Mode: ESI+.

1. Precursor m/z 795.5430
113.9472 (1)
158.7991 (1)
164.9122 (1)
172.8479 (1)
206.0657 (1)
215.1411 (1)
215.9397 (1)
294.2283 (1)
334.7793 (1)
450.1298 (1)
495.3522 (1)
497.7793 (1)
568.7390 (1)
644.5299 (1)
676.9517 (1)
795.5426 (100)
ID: Tentative composition C39H80NaO14+. Another ion of the same compound would help confirm this. tR 18.1 min.

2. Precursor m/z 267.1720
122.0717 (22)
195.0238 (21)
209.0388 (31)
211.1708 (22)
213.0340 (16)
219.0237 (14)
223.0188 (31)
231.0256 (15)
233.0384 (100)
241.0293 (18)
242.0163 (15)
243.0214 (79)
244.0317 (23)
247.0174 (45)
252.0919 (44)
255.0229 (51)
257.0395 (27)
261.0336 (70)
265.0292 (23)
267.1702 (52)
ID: Tentative composition C12H28O4P+. A better scan would help confirm this. tR 18.2 min.

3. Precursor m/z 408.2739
97.0644 (14) <C6H9O+>
100.1117 (82) <C6H14N+>
153.0908 (9) <C9H13O2+>
155.0338 (4) <C7H7O4+>
207.1012 (16) <C12H15O3+>
209.1169 (5) <C12H17O3+ (C11H21NO2 lost)>
225.1117 (91) <C12H17O4+ (C11H21NO lost)>
235.0960 (12) <C13H15O4+ (C10H23NO lost)>
252.1226 (51) <C13H18NO4+ (C10H20O lost)>
253.1065 (100) <C13H17O5+ (C10H21N lost)>
334.2005 (21) <C19H28NO4+ (C4H10O lost)>
352.2111 (79) <C19H30NO5+ (C4H8 lost)>
ID: C23H38NO5+; most likely C23H37NO5 as [M+H]+. No structure assigned. tR 18.1 min.

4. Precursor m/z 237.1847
57.0696 (41) <C4H9+ (C11H16O2 lost)>
83.0487 (4) <C5H7O+ (C10H18O lost)>
83.0852 (2) <C6H11+ (C9H14O2 lost)>
87.0801 (4) <C5H11O+ (C10H14O lost)>
93.0695 (4) <C7H9+ (C8H16O2 lost)>
95.0488 (18) <C6H7O+ (C9H18O lost)>
97.0644 (3) <C6H9O+ (C9H16O lost)>
107.0851 (2) <C8H11+ (C7H14O2 lost)>
109.1008 (4) <C8H13+ (C7H12O2 lost)>
111.0801 (12) <C7H11O+ (C8H14O lost)>
121.1009 (16) <C9H13+ (C6H12O2 lost)>
125.1322 (3) <C9H17+ (C6H8O2 lost)>
129.0543 (2)
135.1165 (3) <C10H15+ (C5H10O2 lost)>
137.0957 (5) <C9H13O+ (C6H12O lost)>
139.1115 (13) <C9H15O+ (C6H10O lost)>
151.1115 (26) <C10H15O+ (C5H10O lost)>
153.0544 (3)
153.0907 (36) <C9H13O2+ (C6H12 lost)>
156.1015 (3)
163.1115 (23) <C11H15O+ (C4H10O lost)>
167.1427 (25) <C11H19O+ (C4H6O lost)>
177.1271 (7) <C12H17O+ (C3H8O lost)>
181.0492 (13)
181.1219 (10) <C11H17O2+ (C4H8 lost)>
191.1061 (3)
219.1011 (3)
237.1843 (100) <C15H25O2+ precursor>
ID: C15H25O2+; most likely C15H24O2 as [M+H]+. No structure assigned. tR 17.6 min.

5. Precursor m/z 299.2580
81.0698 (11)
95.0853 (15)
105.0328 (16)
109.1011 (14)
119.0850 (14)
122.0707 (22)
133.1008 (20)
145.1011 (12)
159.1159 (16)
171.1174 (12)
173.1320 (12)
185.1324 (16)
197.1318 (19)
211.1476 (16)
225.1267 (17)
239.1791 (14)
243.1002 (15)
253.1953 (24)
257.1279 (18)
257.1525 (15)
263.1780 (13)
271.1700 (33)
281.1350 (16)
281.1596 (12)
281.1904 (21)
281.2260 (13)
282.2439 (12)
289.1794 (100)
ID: Tentative composition C18H35O3+. tR 17.8 min.

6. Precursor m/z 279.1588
57.0698 (12) <C4H9+>
81.0696 (13) <C6H9+ (C10H14O4 lost)>
95.0851 (22) <C7H11+ (C9H12O4 lost)>
107.0849 (18) <C8H11+ (C8H12O4 lost)>
109.1012 (19) <C8H13+ (C8H10O4 lost)>
115.0501 (23)
121.1015 (19) <C9H13+ (C7H10O4 lost)>
123.0797 (13) <C8H11O+ (C8H12O3 lost)>
123.1162 (13) <C9H15+ (C7H8O4 lost)>
135.1161 (13) <C10H15+ (C6H8O4 lost)>
137.0961 (22) <C9H13O+ (C7H10O3 lost)>
149.0595 (17) <C9H9O2+ (C7H14O2 lost)>
159.0795 (16) <C11H11O+ (C5H12O3 lost)>
159.1162 (12) <C12H15+ (C4H8O4 lost)>
163.1109 (15) <C11H15O+ (C5H8O3 lost)>
177.0904 (13) <C11H13O2+ (C5H10O2 lost)>
191.1053 (15)
197.1281 (100)
205.0853 (13) <C12H13O3+ (C4H10O lost)>
205.1220 (68) <C13H17O2+ (C3H6O2 lost)>
219.0557 (12)
223.1504 (19)
233.1546 (16)
237.1764 (17)
251.1829 (27)
261.1486 (17) <C16H21O3+ (H2O lost)>
261.1852 (31)
261.2202 (12)
ID: The ion is C16H23O4+. tR 18.0 min.

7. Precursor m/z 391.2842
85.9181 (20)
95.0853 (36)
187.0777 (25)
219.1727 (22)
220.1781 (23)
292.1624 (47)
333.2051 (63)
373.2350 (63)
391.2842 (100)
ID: The ion is C24H39O4+. A better scan would help confirm this. tR 17.8 min.

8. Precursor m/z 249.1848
137.0597 (8) <C8H9O2+ (C8H16 lost)>
193.1222 (100) <C12H17O2+ (C4H8 lost)>
194.1256 (9)
249.1847 (95) <C16H25O2+ precursor>
ID: [M+H]+ of C16H24O2, probably 3',5'-Bis(tert-butyl)-4'-hydroxyacetophenone, CC(=O)c1cc(C(C)(C)C)c(O)c(C(C)(C)C)c1. tR 18.5 min.
Structure candidates for C16H24O2 [M+H]+, most likely first: 3',5'-Bis(tert-butyl)-4'-hydroxyacetophenone, CC(=O)c1cc(C(C)(C)C)c(O)c(C(C)(C)C)c1, p=0.86; 1-(3,5-dibutyl-4-hydroxyphenyl)ethanone, CCCCc1cc(C(C)=O)cc(CCCC)c1O, p=0.04; not listed, p=0.10

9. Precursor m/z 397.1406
83.0851 (8) <C6H11+>
91.0538 (6) <C7H7+>
93.0691 (5) <C7H9+>
95.0851 (15) <C7H11+>
107.0851 (5) <C8H11+>
109.1008 (20) <C8H13+>
119.0849 (11) <C9H11+>
121.1005 (13) <C9H13+>
123.1161 (12) <C9H15+>
131.0849 (7) <C10H11+>
133.1009 (10) <C10H13+>
135.1161 (9) <C10H15+>
137.0953 (10) <C9H13O+>
143.0850 (7) <C11H11+>
145.1005 (9) <C11H13+>
147.1161 (8) <C11H15+>
149.1322 (7) <C11H17+>
151.1112 (15) <C10H15O+>
161.1314 (10) <C12H17+>
247.0725 (16) <C12H16KO3+ (C9H10O2 lost)>
270.2327 (8)
292.0675 (7)
295.1671 (8)
323.1249 (8)
379.1877 (8)
379.2255 (11)
379.2649 (7)
397.1406 (100) <C21H26KO5+ precursor>
ID: Tentative composition C21H26KO5+. tR 18.1 min.

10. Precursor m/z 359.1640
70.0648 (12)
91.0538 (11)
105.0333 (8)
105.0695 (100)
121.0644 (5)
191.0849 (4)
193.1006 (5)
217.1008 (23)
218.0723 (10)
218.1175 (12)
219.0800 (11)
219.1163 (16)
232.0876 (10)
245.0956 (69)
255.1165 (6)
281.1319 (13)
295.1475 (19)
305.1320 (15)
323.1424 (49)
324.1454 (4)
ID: Neutral losses: 2 H2O to 323.1424, 3 H2O to 305.1320, CH2O2 + H2O to 295.1475. Low-mass fragments fit 121.0644 C8H9O+, 105.0695 C8H9+, 91.0538 C7H7+, 70.0648 C4H8N+. tR 18.2 min.

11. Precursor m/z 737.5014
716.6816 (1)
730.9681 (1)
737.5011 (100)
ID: The ion is C36H74NaO13+. Another ion of the same compound would help confirm this. tR 17.5 min.

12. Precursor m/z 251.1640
57.0703 (9) <C4H9+ (C11H14O3 lost)>
139.0389 (12) <C7H7O3+ (C8H16 lost)>
195.1014 (100) <C11H15O3+ (C4H8 lost)>
195.1355 (5)
233.1536 (4) <C15H21O2+ (H2O lost)>
251.1638 (89) <C15H23O3+ precursor>
ID: Tentatively 3,5-Di-Tert-Butyl-4-Hydroxybenzoic Acid, CC(C)(C)c1cc(C(=O)O)cc(C(C)(C)C)c1O or a related isomer (C15H22O3, [M+H]+). Class: Benzene and substituted derivatives. tR 17.3 min.
Structure candidates for C15H22O3 [M+H]+, most likely first: 3,5-Di-Tert-Butyl-4-Hydroxybenzoic Acid, CC(C)(C)c1cc(C(=O)O)cc(C(C)(C)C)c1O, p=0.28; not listed, p=0.72

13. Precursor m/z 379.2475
57.0696 (26) <C4H9+>
87.0802 (20) <C5H11O+>
101.0230 (36) <C4H5O3+>
127.0751 (37) <C7H11O2+>
137.0959 (100) <C9H13O+>
141.0910 (18) <C8H13O2+>
153.0909 (16) <C9H13O2+>
163.1116 (21) <C11H15O+>
187.1116 (18) <C13H15O+ (C9H20O4 lost)>
191.1064 (51) <C12H15O2+ (C10H20O3 lost)>
203.1428 (17) <C14H19O+ (C8H16O4 lost)>
205.1221 (27) <C13H17O2+ (C9H18O3 lost)>
219.1013 (63) <C13H15O3+ (C9H20O2 lost)>
219.1375 (15) <C14H19O2+ (C8H16O3 lost)>
220.1077 (22)
221.1167 (15) <C13H17O3+ (C9H18O2 lost)>
229.1225 (15)
229.1581 (24) <C16H21O+ (C6H14O4 lost)>
237.1120 (26) <C13H17O4+ (C9H18O lost)>
238.1192 (34) <C13H18O4+•>
245.1531 (23) <C16H21O2+ (C6H14O3 lost)>
247.1330 (67) <C15H19O3+ (C7H16O2 lost)>
247.1686 (88) <C16H23O2+ (C6H12O3 lost)>
248.1718 (15)
263.1637 (46) <C16H23O3+ (C6H12O2 lost)>
275.1637 (77) <C17H23O3+ (C5H12O2 lost)>
276.1674 (14)
279.1950 (19) <C17H27O3+ (C5H8O2 lost)>
ID: C22H35O5+; most likely C22H34O5 as [M+H]+. No structure assigned. tR 17.7 min.

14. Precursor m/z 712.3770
218.1172 (5) <C13H16NO2+>
233.1258 (8) <C11H18N2NaO2+>
246.1122 (7) <C14H16NO3+>
286.1047 (70) <C14H17NNaO4+>
287.1080 (10)
350.2045 (32) <C16H29N3NaO4+>
351.2081 (6)
381.1779 (17) <C20H26N2NaO4+>
382.1810 (5)
399.1884 (54) <C20H28N2NaO5+>
400.1917 (12)
492.3038 (10) <C24H43N3NaO6+>
498.2568 (100) <C25H37N3NaO6+>
499.2598 (31)
500.2616 (4)
564.3242 (5) <C27H47N3NaO8+ (C9H8O2 lost)>
640.3560 (22)
641.3591 (9)
712.3773 (5) <C36H55N3NaO10+ precursor>
ID: C36H55N3NaO10+; most likely C36H55N3O10 as [M+Na]+. No structure assigned. Class: Peptidomimetics. tR 18.3 min.

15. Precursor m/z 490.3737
104.1069 (100) <C5H14NO+>
105.1101 (4)
132.1019 (29) <C6H14NO2+>
490.3743 (35) <C26H52NO7+ precursor>
ID: Likely LDGCC 16:0, CCCCCCCCCCCCCCCC(=O)OCC(O)COC(OCC[N+](C)(C)C)C(=O)[O-] or a close isomer (C26H51NO7, [M+H]+). tR 17.8 min.
Structure candidates for C26H51NO7 [M+H]+, most likely first: LDGCC 16:0, CCCCCCCCCCCCCCCC(=O)OCC(O)COC(OCC[N+](C)(C)C)C(=O)[O-], p=0.84; not listed, p=0.16

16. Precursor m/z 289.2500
81.0696 (9) <C6H9+>
95.0852 (14) <C7H11+ (C13H22O lost)>
105.0696 (5) <C8H9+ (C12H24O lost)>
107.0853 (9) <C8H11+ (C12H22O lost)>
109.1010 (12) <C8H13+ (C12H20O lost)>
119.0854 (8) <C9H11+ (C11H22O lost)>
121.1010 (11) <C9H13+ (C11H20O lost)>
123.1167 (23) <C9H15+ (C11H18O lost)>
133.1010 (7) <C10H13+ (C10H20O lost)>
135.1167 (12) <C10H15+ (C10H18O lost)>
137.1324 (7) <C10H17+ (C10H16O lost)>
147.1168 (16) <C11H15+ (C9H18O lost)>
149.1323 (16) <C11H17+ (C9H16O lost)>
159.1165 (6) <C12H15+ (C8H18O lost)>
161.1324 (9) <C12H17+ (C8H16O lost)>
163.1480 (8) <C12H19+ (C8H14O lost)>
165.1273 (9) <C11H17O+ (C9H16 lost)>
173.1322 (9) <C13H17+ (C7H16O lost)>
175.1481 (9) <C13H19+ (C7H14O lost)>
177.1643 (5) <C13H21+ (C7H12O lost)>
187.1481 (7) <C14H19+ (C6H14O lost)>
189.1641 (6) <C14H21+ (C6H12O lost)>
201.1641 (8) <C15H21+ (C5H12O lost)>
203.1794 (5) <C15H23+ (C5H10O lost)>
215.1794 (12) <C16H23+ (C4H10O lost)>
229.1959 (5)
271.2418 (37) <C20H31+ (H2O lost)>
289.2517 (100) <C20H33O+ precursor>
ID: Tentative composition C20H33O+. tR 17.4 min.

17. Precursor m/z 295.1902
57.0703 (10) <C4H9+>
83.0852 (10) <C6H11+>
85.0281 (48) <C4H5O2+>
101.0230 (40) <C4H5O3+ (C13H22O lost)>
119.0852 (5) <C9H11+ (C8H16O4 lost)>
121.1010 (9) <C9H13+ (C8H14O4 lost)>
123.0804 (4) <C8H11O+ (C9H16O3 lost)>
133.1010 (13) <C10H13+ (C7H14O4 lost)>
137.0596 (7) <C8H9O2+ (C9H18O2 lost)>
137.0961 (6) <C9H13O+ (C8H14O3 lost)>
139.1116 (28) <C9H15O+ (C8H12O3 lost)>
147.1165 (5) <C11H15+ (C6H12O4 lost)>
161.0959 (12) <C11H13O+ (C6H14O3 lost)>
165.0546 (13) <C9H9O3+ (C8H18O lost)>
168.1461 (4)
175.1116 (39) <C12H15O+ (C5H12O3 lost)>
179.1065 (14) <C11H15O2+ (C6H12O2 lost)>
193.1221 (51) <C12H17O2+ (C5H10O2 lost)>
195.1376 (8) <C12H19O2+ (C5H8O2 lost)>
196.1411 (11)
203.1065 (17)
221.1169 (100) <C13H17O3+ (C4H10O lost)>
239.1275 (22) <C13H19O4+ (C4H8 lost)>
249.1844 (7) <C16H25O2+ (CH2O2 lost)>
277.1800 (5) <C17H25O3+ (H2O lost)>
ID: C17H27O4+; most likely C17H26O4 as [M+H]+. No structure assigned. tR 18.5 min.

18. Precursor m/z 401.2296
233.1534 (1) <C15H21O2+ (C7H13NaO3 lost)>
345.1666 (17) <C18H26NaO5+ (C4H8 lost)>
346.1697 (1)
401.2288 (100) <C22H34NaO5+ precursor>
ID: Tentative composition C22H34NaO5+. tR 18.7 min.

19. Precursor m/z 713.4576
82.0648 (7) <C5H8N+>
126.0548 (6) <C6H8NO2+>
133.1008 (5) <C10H13+>
142.0496 (4) <C6H8NO3+>
144.0654 (6) <C6H10NO3+>
160.0603 (13) <C6H10NO4+>
160.1119 (6) <C11H14N+>
161.0959 (15) <C11H13O+>
170.0447 (12) <C7H8NO4+>
178.1224 (41) <C11H16NO+>
179.1258 (5)
188.0552 (21) <C7H10NO5+>
196.1329 (6) <C11H18NO2+>
206.0656 (100) <C7H12NO6+>
207.0690 (6)
294.2792 (4) <C19H36NO+>
358.3101 (5) <C24H40NO+>
ID: Tentative composition C37H65N2O11+. tR 18.5 min.

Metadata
Organism: Ostreopsis
MS platform: LTQ Orbitrap Elite
Preparation in this study: Culture supernatant extracted by solid phase extraction on PPL at pH 2 or pH 8, eluted with methanol; LC-MS/MS on LTQ Orbitrap Elite, HCD 25 fragmentation in some runs.
Extract: PPL solid phase extraction at pH 8
Material: culture supernatant
Dataset: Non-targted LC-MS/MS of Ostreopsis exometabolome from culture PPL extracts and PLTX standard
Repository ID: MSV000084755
